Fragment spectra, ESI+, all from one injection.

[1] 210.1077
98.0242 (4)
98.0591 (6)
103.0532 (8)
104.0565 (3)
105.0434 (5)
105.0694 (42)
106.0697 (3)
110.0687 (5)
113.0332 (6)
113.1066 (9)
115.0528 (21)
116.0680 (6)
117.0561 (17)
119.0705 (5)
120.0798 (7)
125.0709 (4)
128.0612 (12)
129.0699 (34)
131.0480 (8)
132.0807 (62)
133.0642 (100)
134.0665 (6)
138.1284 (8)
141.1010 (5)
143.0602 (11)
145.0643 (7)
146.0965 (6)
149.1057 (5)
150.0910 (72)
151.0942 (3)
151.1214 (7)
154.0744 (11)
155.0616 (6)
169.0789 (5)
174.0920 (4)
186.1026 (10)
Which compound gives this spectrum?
Not annotated. Elutes at 1.7 min.

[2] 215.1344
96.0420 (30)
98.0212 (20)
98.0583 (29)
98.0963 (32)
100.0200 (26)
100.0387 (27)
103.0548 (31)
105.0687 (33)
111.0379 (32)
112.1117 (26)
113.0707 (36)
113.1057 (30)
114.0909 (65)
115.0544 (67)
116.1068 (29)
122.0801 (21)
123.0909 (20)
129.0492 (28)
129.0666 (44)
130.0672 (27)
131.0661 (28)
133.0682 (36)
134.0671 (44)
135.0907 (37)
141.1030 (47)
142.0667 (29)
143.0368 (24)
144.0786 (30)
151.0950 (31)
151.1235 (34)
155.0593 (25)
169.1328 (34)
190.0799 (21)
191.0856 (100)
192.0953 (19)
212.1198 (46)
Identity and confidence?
Fragments with one fitting formula: 151.1235 C9H15N2+, 122.0801 C4H12NO3+, 112.1117 C7H14N+, 98.0963 C6H12N+. Elutes at 1.9 min.

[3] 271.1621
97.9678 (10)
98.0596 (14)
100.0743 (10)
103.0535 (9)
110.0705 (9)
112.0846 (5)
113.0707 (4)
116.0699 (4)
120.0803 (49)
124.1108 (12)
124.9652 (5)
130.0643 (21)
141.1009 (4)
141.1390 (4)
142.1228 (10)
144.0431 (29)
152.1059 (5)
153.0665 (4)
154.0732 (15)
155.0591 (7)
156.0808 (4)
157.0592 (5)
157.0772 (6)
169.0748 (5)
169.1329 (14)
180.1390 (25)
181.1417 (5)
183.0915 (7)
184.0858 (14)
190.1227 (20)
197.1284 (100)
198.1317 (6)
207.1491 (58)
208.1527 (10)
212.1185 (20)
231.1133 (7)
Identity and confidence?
Formula candidates: C13H23N2O4+, score 0.16. Elutes at 2.2 min.

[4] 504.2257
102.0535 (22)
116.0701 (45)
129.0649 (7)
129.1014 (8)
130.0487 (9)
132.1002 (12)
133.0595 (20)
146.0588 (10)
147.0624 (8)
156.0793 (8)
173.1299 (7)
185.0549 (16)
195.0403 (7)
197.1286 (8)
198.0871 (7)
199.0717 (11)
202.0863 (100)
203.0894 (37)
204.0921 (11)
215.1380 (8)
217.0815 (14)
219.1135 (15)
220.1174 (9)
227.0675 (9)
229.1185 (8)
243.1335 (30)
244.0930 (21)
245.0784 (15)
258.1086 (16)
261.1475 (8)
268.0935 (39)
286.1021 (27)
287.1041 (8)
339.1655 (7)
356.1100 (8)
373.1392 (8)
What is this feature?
C20H34N5O10+; most likely C20H33N5O10 as [M+H]+. No structure assigned. This scan alone may not settle the call. Estimated probability 0.91. Elutes at 2.4 min.
Annotated peaks: 373.1392: C19H21N2O6+ (CH13N3O4 lost); 286.1021: C11H16N3O6+; 261.1475: C16H21O3+; 243.1335: C11H19N2O4+; 217.0815: C8H13N2O5+; 215.1380: C10H19N2O3+; 202.0863: C12H12NO2+; 199.0717: C8H11N2O4+; 198.0871: C8H12N3O3+; 197.1286: C10H17N2O2+; 195.0403: C8H7N2O4+; 185.0549: C7H9N2O4+; 173.1299: C13H17+; 156.0793: C11H10N+; 146.0588: C9H8NO+; 133.0595: C4H9N2O3+; 132.1002: C6H14NO2+; 130.0487: C5H8NO3+; 129.0649: C5H9N2O2+; 116.0701: C5H10NO2+; 102.0535: C4H8NO2+

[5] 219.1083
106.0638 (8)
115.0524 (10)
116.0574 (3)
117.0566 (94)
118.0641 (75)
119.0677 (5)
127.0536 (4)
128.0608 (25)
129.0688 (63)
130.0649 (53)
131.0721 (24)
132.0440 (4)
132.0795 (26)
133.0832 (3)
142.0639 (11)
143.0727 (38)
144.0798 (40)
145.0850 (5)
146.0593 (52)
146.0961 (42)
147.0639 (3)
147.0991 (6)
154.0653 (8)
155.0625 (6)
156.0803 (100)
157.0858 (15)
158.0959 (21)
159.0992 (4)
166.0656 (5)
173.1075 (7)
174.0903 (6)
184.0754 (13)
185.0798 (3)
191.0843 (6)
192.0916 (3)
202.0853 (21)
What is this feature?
C12H15N2O2+; most likely C12H14N2O2 as [M+H]+. No structure assigned. Estimated probability 0.72. Elutes at 3.3 min.
Annotated peaks: 202.0853: C12H12NO2+ (NH3 lost); 184.0754: C12H10NO+ (H2O + NH3 lost); 174.0903: C11H12NO+ (CH3NO lost); 173.1075: C11H13N2+ (CH2O2 lost); 166.0656: C12H8N+ (2 H2O + NH3 lost); 158.0959: C11H12N+ (CH3NO2 lost); 156.0803: C11H10N+ (CH5NO2 lost); 154.0653: C11H8N+ (CH7NO2 lost); 146.0961: C10H12N+ (C2H3NO2 lost); 146.0593: C9H8NO+ (C3H7NO lost); 144.0798: C10H10N+ (C2H5NO2 lost); 142.0639: C10H8N+ (C2H7NO2 lost); 132.0795: C9H10N+ (C3H5NO2 lost); 130.0649: C9H8N+ (C3H7NO2 lost); 129.0688: C10H9+ (C2H6N2O2 lost); 127.0536: C10H7+ (C2H8N2O2 lost); 118.0641: C8H8N+ (C4H7NO2 lost); 115.0524: C9H7+ (C3H8N2O2 lost); 106.0638: C7H8N+ (C5H7NO2 lost)

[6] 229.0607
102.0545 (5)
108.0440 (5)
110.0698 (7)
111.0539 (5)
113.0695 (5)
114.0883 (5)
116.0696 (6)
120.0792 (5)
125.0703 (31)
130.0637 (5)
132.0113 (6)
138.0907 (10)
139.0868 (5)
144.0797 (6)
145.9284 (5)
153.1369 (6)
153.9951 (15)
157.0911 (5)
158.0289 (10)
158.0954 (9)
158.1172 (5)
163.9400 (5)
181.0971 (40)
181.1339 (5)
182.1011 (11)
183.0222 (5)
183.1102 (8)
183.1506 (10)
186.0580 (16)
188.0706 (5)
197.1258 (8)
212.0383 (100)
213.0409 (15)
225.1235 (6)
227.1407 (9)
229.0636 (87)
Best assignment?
Fragments with one fitting formula: 116.0696 C5H10NO2+, 102.0545 C4H8NO2+. Formula candidates: C9H13N2O3S+, score 0.08. Elutes at 3.4 min.

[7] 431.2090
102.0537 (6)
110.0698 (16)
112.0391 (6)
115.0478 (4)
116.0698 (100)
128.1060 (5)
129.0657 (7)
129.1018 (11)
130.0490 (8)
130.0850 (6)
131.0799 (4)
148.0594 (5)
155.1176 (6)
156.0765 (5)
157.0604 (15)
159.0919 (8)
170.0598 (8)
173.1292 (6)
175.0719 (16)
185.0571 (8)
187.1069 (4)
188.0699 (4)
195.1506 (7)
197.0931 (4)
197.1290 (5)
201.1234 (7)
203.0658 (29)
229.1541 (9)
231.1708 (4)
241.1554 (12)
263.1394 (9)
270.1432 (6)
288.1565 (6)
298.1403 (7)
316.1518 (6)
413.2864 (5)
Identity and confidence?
Fragments with one fitting formula: 116.0698 C5H10NO2+, 102.0537 C4H8NO2+. Elutes at 4.0 min.

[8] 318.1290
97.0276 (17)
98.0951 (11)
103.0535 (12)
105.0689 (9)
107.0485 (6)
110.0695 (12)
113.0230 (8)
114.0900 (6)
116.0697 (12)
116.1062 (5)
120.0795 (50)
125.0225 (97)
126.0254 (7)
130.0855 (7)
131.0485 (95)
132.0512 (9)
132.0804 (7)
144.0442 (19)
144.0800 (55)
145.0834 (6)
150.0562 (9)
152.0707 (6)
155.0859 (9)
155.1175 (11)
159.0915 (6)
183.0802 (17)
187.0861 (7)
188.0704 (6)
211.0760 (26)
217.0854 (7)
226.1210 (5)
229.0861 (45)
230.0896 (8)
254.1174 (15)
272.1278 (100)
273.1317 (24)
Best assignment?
Likely calcium adduct ion: CaC17H26OS+. Estimated probability 0.57. Elutes at 4.5 min.

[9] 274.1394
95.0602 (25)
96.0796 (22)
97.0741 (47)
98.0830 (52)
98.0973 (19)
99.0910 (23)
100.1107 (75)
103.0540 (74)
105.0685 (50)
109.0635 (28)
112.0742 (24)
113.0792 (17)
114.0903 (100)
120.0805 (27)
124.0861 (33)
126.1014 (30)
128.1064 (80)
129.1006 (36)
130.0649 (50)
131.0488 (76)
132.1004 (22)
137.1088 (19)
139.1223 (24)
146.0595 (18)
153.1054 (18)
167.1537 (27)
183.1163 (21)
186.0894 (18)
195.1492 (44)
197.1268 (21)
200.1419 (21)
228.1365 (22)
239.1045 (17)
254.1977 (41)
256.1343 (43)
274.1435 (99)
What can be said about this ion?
Losses from the precursor: H2O + NH3 to 239.1045, CH2O2 to 228.1365, C2H2O3 to 200.1419. Fragments with one fitting formula: 100.1107 C6H14N+, 99.0910 C5H11N2+, 98.0973 C6H12N+. Elutes at 4.7 min.

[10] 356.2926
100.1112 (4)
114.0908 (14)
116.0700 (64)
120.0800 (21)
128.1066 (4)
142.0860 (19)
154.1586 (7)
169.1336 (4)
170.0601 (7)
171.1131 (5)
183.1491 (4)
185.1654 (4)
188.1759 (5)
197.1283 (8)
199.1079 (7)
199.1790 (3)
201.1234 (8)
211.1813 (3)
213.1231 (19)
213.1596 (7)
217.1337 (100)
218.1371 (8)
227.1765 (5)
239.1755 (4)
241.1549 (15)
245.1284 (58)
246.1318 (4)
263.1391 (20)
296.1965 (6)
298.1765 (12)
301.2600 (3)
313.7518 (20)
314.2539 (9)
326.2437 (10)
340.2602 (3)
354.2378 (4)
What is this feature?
Fragments with one fitting formula: 154.1586 C10H20N+, 116.0700 C5H10NO2+. Elutes at 4.8 min.

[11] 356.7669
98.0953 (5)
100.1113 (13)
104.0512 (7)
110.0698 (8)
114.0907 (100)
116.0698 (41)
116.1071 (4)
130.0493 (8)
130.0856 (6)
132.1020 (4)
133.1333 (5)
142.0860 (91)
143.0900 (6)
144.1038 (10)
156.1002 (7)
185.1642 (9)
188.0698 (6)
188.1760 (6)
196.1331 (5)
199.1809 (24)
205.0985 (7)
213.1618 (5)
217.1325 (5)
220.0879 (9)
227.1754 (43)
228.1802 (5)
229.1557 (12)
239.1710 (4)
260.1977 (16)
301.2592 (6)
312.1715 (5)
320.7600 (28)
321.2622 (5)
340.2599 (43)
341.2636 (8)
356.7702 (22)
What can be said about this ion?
Fragments with one fitting formula: 116.0698 C5H10NO2+, 100.1113 C6H14N+. Elutes at 5.1 min.

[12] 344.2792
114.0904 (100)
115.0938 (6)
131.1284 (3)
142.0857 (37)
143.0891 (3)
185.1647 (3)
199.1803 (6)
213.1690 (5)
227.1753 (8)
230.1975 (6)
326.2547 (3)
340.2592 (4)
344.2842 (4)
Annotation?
Formula candidates: C19H38NO4+, score 0.39. Elutes at 5.2 min.

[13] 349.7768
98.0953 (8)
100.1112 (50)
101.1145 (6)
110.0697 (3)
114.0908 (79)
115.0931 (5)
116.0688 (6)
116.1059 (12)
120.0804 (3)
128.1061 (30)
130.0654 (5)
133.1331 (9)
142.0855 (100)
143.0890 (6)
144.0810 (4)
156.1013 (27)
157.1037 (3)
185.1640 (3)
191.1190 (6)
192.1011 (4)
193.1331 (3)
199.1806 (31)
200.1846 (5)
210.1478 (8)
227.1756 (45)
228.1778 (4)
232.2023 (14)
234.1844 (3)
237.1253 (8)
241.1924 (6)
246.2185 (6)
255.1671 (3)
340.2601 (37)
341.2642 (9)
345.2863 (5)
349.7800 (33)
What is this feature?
Fragments with one fitting formula: 133.1331 C6H17N2O+, 116.0688 C5H10NO2+, 100.1112 C6H14N+, 98.0953 C6H12N+. Elutes at 5.3 min.

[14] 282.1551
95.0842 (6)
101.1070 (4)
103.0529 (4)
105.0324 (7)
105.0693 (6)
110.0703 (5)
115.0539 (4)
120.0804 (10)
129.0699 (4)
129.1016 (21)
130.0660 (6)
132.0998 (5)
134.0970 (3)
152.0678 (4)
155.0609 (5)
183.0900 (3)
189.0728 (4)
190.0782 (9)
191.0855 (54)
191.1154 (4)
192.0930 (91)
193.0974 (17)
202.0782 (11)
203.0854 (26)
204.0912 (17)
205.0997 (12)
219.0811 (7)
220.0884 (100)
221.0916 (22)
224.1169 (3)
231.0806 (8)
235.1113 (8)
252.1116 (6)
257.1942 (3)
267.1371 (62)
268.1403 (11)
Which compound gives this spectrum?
Formula candidates: C17H20N3O+, score 0.08. Elutes at 5.6 min.

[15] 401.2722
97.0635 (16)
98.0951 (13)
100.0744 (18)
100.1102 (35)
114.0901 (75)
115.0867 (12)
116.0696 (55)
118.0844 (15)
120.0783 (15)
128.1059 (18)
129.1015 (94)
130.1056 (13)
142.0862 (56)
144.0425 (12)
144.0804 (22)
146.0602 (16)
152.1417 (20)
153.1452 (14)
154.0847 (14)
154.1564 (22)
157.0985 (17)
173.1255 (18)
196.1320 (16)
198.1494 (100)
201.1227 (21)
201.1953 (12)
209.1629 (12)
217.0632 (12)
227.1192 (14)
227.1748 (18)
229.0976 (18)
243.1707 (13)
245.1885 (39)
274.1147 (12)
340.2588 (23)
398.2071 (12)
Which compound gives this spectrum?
Fragments with one fitting formula: 154.1564 C10H20N+, 118.0844 C5H12NO2+, 116.0696 C5H10NO2+, 115.0867 C5H11N2O+, 100.1102 C6H14N+, 98.0951 C6H12N+. Formula candidates: C19H37N4O5+, score 0.08. Elutes at 5.8 min.

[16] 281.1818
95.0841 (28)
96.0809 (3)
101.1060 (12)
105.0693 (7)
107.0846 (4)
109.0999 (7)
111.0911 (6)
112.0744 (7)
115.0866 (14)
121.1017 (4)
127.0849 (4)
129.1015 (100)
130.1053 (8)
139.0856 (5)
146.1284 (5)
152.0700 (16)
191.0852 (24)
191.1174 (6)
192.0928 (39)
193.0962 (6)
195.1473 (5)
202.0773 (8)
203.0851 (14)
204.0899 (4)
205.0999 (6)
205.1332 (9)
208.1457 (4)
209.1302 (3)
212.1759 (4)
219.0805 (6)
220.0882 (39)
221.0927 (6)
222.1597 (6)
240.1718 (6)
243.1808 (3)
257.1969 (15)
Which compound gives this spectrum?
Fragments with one fitting formula: 115.0866 C5H11N2O+, 101.1060 C5H13N2+. Elutes at 6.4 min.

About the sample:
Organism or sample type: Photorhabdus or Xenorhabdus
MS platform: impact
Preparation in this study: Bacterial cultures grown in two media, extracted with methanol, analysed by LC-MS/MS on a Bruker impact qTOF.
Method: Bruker impact qTOF LC-MS/MS
Material: bacterial culture extract
Extract: methanol
Dataset: PhotoXeno Thai screen
